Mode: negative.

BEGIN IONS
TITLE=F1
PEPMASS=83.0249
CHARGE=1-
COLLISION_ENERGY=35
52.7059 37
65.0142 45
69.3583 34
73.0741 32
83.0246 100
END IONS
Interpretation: Best ion formula, uncertain: C3H3N2O-. This scan alone may not settle the call. Eluted at 584 s.

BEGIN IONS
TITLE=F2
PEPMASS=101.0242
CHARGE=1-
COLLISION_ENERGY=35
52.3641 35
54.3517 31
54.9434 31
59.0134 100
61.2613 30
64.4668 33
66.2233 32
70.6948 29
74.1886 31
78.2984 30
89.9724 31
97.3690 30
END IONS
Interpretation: Composition C4H5O3-; not identified further. This scan alone may not settle the call. Much of the strong signal is not assigned to this ion. Eluted at 589 s.

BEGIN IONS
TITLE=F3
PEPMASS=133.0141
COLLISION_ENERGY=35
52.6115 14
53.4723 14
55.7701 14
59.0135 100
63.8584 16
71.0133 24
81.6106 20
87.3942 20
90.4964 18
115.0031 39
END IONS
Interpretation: Composition C4H5O5-; not identified further. The spectrum may be mixed. Eluted at 578 s.
Peak assignments: 59.0135 = C2H3O2- | 71.0133 = C3H3O2- | 115.0031 = C4H3O4-

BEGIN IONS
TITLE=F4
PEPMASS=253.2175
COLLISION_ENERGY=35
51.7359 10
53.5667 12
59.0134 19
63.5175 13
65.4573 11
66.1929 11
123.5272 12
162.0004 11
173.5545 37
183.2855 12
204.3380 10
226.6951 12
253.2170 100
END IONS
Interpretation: Best ion formula, uncertain: C16H29O2-. This scan alone may not settle the call. Much of the strong signal is not assigned to this ion. Eluted at 580 s.

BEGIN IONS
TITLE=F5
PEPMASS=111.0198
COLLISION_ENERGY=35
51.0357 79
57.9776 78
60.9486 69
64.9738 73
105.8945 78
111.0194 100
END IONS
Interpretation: Likely inorganic or metal-containing ion. Eluted at 582 s.

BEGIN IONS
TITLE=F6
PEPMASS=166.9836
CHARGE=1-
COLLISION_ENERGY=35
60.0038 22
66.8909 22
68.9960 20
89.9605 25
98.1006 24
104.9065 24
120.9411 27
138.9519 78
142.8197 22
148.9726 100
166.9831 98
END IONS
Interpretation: Likely inorganic or metal-containing ion. Eluted at 582 s.

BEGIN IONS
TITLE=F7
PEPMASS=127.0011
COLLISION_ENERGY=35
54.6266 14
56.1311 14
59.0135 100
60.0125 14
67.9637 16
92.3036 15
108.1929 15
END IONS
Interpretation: Best ion formula, uncertain: C3H4NaO4-. Another ion of the same compound would help confirm this. Eluted at 588 s.
Peak assignments: 59.0135 = C2H3O2-

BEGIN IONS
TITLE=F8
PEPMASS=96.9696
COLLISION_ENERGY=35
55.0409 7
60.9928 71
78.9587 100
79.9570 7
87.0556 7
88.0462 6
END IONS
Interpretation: Neutral losses: H2O to 78.9587, HCl to 60.9928. No confident formula. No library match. Eluted at 587 s.

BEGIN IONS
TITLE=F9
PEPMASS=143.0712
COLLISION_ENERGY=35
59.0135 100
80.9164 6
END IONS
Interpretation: Ion C7H11O3-, likely [M-H]- of C7H12O3; structure open. The spectrum may be mixed. Eluted at 583 s.
Peak assignments: 59.0135 = C2H3O2-

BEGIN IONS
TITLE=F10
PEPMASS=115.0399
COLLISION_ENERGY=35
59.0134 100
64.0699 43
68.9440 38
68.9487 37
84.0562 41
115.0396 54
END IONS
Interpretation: Composition C5H7O3-; not identified further. This scan alone may not settle the call. Much of the strong signal is not assigned to this ion. The spectrum may be mixed. Eluted at 588 s.

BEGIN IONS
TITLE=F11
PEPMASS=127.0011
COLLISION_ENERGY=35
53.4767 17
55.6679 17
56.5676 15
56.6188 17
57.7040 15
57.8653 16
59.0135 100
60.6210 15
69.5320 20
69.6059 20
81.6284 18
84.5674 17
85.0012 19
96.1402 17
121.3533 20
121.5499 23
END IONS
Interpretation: Ion C5H3O4-, likely [M-H]- of C5H4O4; structure open. Much of the strong signal is not assigned to this ion. Eluted at 578 s.

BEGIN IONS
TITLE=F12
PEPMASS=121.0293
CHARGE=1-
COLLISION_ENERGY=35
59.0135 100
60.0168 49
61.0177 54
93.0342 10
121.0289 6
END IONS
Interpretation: Ion C7H5O2-, likely [M-H]- of C7H6O2; structure open. Eluted at 587 s.

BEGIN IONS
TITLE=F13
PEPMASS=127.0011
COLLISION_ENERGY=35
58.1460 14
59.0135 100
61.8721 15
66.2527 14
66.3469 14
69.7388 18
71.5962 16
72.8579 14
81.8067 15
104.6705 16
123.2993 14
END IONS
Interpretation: Composition C3H4NaO4-; not identified further. Another ion of the same compound would help confirm this. Much of the strong signal is not assigned to this ion. Eluted at 583 s.

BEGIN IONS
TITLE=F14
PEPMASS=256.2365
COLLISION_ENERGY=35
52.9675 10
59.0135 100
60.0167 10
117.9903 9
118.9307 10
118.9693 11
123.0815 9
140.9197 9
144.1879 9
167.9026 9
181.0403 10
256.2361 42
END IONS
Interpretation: Ion C16H31O2-, likely [M-H]- of C16H32O2; structure open. The selected precursor is its M+1 isotope peak. Eluted at 578 s.

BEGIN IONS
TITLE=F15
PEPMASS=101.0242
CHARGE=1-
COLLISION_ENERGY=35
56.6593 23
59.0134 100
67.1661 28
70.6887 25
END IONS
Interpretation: Composition C4H5O3-; not identified further. This scan alone may not settle the call. Eluted at 583 s.
Peak assignments: 59.0134 = C2H3O2-

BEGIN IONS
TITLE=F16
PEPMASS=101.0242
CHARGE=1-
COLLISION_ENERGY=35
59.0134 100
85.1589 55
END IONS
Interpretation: Composition C4H5O3-; not identified further. This scan alone may not settle the call. Eluted at 578 s.
Peak assignments: 59.0134 = C2H3O2-

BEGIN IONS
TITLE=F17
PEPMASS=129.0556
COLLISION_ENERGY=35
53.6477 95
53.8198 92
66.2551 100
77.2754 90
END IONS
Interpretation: Best ion formula, uncertain: C6H9O3-. This scan alone may not settle the call. Much of the strong signal is not assigned to this ion. Eluted at 584 s.

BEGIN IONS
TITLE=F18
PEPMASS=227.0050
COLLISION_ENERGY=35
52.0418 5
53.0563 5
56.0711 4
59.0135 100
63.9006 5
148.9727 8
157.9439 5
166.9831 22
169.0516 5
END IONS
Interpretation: No confident formula. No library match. The spectrum may be mixed. Eluted at 588 s.

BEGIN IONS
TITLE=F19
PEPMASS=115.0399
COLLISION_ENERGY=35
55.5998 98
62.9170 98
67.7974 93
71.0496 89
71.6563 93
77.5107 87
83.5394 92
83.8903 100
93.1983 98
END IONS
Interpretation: Best ion formula, uncertain: C5H7O3-. This scan alone may not settle the call. Much of the strong signal is not assigned to this ion. The spectrum may be mixed. Eluted at 583 s.

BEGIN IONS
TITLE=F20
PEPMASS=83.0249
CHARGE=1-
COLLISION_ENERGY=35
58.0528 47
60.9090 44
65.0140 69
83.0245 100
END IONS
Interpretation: Best ion formula, uncertain: C3H3N2O-. This scan alone may not settle the call. Eluted at 578 s.

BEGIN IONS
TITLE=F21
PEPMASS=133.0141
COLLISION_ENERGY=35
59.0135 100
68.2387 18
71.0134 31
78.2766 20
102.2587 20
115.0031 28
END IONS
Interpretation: Composition C4H5O5-; not identified further. The spectrum may be mixed. Eluted at 584 s.
Peak assignments: 59.0135 = C2H3O2- | 71.0134 = C3H3O2- | 115.0031 = C4H3O4-

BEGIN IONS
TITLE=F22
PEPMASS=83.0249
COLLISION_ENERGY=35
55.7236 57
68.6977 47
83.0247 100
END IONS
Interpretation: Best ion formula, uncertain: C3H3N2O-. This scan alone may not settle the call. Much of the strong signal is not assigned to this ion. Eluted at 589 s.

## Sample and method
Sample origin: Vibrio cholerae
Instrument: Thermo Fusion Orbitrap
Method: hilic neg
Material: bacterial cells
Strain: N16961 background
Genotype: wild type
This injection: sample source: Bacterial origin
Dataset: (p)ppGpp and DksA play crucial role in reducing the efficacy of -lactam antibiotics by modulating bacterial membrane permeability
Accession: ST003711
